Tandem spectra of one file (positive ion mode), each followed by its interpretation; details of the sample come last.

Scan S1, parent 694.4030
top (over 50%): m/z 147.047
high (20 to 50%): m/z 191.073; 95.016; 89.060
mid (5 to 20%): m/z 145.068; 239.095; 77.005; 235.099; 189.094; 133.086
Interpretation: Fragments with one fitting formula: 133.086 C6H13O3+, 89.060 C4H9O2+. Commonly read as 89.060 (polyethylene glycol unit), though other structures fit. No confident formula. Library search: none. It comes off at 7.4 min.

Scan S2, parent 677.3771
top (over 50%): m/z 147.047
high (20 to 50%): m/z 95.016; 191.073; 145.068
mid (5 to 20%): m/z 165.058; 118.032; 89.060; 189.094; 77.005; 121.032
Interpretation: Fragments with one fitting formula: 89.060 C4H9O2+. No confident formula. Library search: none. It comes off at 7.4 min.

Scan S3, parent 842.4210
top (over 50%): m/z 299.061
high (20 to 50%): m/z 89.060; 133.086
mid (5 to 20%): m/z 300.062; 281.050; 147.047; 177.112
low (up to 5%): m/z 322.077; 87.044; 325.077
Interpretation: Likely siloxane background ion. Confidence 0.95. It comes off at 7.4 min.

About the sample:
Source given for the study: built environment
Acquired on: Q Exactive
Study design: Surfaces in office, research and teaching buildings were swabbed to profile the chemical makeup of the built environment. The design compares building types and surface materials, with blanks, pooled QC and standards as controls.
Material: wood surface swab
Surface location: couch_Rarmrest
Method: C18 positive ESI Q Exactive Plus
Setting: office building
Extract: 50% ethanol
Study: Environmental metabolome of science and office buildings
Tags: built environment
Repository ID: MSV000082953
